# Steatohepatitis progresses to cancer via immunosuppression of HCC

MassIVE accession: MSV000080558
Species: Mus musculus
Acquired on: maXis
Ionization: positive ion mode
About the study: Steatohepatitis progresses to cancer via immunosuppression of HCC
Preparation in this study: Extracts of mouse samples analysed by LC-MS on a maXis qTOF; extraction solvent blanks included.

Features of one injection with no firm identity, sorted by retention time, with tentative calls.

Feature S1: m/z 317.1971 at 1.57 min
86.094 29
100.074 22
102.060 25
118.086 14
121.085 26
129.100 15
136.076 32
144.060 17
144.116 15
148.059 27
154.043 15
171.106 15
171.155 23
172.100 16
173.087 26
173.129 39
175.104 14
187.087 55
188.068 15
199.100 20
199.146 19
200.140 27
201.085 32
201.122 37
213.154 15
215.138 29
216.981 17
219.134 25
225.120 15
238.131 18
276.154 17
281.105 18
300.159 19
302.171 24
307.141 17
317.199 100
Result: By mass alone: 136.076 C8H10NO+, 121.085 C5H13O3+, 118.086 C5H12NO2+.

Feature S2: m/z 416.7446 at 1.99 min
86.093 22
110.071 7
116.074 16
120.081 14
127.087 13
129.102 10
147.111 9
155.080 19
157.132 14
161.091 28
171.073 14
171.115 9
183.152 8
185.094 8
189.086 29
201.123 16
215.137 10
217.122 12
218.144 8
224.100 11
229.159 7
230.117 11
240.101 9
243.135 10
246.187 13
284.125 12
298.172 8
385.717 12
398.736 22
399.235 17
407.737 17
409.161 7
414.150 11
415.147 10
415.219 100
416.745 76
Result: By mass alone: 161.091 C6H13N2O3+, 127.087 C6H11N2O+, 120.081 C8H10N+, 110.071 C5H8N3+.

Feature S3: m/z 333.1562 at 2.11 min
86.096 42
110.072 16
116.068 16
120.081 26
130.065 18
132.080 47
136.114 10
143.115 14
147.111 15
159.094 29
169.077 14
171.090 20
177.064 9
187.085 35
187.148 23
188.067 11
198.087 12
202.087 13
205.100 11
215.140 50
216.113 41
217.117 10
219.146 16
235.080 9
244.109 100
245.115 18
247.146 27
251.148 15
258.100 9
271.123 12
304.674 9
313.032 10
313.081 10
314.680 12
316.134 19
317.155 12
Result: By mass alone: 171.090 C11H11N2+, 132.080 C9H10N+, 130.065 C9H8N+, 120.081 C8H10N+, 86.096 C5H12N+. Formula candidates: C16H21N4O4+ 0.25.

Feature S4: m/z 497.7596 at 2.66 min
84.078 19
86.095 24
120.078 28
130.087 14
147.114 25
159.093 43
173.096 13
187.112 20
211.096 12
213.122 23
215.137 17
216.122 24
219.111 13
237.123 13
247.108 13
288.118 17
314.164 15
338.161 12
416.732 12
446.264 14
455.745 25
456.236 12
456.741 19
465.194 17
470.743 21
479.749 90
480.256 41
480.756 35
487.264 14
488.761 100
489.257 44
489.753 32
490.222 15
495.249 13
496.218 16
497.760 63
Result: Neutral losses: C2H2O to 455.745. By mass alone: 86.095 C5H12N+.

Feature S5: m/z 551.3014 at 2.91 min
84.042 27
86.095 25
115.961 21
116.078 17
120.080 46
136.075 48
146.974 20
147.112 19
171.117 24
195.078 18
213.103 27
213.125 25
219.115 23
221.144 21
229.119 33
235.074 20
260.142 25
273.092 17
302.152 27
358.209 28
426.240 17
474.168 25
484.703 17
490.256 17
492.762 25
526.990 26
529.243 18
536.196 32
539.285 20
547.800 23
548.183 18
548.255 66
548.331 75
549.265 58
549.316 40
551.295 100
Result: By mass alone: 171.117 C13H15+, 147.112 C6H15N2O2+, 120.080 C8H10N+, 86.095 C5H12N+.

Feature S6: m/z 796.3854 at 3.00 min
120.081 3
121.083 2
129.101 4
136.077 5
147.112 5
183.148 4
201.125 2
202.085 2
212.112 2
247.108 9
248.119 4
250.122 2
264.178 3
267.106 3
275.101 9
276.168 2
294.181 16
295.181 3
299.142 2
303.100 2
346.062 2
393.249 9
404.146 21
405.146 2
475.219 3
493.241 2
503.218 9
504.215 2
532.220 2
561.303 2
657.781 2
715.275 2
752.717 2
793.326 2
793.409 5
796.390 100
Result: By mass alone: 147.112 C6H15N2O2+, 120.081 C8H10N+.

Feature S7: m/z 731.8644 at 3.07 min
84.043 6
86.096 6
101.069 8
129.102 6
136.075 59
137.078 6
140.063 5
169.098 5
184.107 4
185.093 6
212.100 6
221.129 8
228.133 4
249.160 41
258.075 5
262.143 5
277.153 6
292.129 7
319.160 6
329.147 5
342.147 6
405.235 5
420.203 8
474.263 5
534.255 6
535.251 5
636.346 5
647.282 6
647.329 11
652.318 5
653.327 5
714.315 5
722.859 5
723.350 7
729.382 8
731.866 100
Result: By mass alone: 136.075 C8H10NO+, 86.096 C5H12N+.

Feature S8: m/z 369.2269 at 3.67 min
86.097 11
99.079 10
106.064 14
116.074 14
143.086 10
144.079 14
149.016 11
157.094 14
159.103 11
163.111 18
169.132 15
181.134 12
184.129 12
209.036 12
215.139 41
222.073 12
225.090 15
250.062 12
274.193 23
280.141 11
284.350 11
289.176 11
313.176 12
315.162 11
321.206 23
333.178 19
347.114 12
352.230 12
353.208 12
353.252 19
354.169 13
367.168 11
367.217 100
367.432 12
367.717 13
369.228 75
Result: By mass alone: 143.086 C11H11+, 106.064 C7H8N+, 86.097 C5H12N+.

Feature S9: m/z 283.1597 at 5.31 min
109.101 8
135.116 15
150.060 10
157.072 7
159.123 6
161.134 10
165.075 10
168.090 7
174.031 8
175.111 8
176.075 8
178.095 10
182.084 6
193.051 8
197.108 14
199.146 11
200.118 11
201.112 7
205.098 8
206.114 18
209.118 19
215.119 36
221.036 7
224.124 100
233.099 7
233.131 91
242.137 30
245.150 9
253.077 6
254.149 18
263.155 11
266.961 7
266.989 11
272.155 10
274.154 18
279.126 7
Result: By mass alone: 159.123 C6H15N4O+.

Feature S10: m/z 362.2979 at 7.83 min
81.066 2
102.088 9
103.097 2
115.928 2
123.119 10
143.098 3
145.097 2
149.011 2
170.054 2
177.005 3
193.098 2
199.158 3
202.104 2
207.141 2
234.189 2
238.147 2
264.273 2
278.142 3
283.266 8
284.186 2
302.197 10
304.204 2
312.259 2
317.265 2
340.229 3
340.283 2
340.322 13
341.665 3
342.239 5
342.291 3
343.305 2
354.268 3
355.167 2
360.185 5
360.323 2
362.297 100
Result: Neutral losses: HF to 342.291. By mass alone: 103.097 C3H11N4+.

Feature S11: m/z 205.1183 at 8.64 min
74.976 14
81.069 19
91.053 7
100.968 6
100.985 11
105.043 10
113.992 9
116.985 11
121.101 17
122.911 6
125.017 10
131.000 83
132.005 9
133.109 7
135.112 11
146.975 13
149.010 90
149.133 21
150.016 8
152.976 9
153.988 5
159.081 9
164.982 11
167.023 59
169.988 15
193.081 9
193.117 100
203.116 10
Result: By mass alone: 149.133 C11H17+, 135.112 C5H15N2O2+, 121.101 C9H13+, 81.069 C6H9+.

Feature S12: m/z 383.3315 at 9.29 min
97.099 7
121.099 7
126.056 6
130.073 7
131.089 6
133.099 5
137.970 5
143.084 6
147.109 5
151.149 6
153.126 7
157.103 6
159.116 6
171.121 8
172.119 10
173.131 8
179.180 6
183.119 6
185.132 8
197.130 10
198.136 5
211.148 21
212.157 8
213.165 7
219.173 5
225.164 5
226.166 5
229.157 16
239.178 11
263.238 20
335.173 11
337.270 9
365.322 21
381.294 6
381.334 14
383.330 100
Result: Ion formula probably C27H43O+.

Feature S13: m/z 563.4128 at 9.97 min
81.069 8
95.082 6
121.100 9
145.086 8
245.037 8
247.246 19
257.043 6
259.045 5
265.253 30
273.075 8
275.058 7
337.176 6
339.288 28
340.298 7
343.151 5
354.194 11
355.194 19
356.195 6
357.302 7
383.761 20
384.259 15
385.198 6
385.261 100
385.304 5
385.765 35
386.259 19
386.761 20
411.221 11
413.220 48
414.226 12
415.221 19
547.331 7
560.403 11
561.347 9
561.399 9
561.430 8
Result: By mass alone: 145.086 C7H13O3+, 121.100 C9H13+, 81.069 C6H9+.

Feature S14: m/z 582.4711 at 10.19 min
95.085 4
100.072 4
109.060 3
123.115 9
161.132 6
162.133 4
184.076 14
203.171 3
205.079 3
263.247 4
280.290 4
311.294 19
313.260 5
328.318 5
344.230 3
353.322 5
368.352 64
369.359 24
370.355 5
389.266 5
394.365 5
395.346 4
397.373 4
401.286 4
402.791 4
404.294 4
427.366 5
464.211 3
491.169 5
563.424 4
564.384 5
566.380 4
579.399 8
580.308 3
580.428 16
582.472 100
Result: By mass alone: 161.132 C12H17+, 95.085 C7H11+.

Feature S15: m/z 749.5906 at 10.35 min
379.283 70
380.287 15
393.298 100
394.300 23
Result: Formula candidates: C40H81N2O10+ 0.12.

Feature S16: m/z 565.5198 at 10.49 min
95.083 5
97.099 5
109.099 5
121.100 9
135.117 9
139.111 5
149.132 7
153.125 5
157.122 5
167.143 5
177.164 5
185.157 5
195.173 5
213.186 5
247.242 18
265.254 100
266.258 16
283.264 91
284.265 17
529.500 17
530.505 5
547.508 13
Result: Composition C36H69O4+; not identified further. This scan alone may not settle the call.
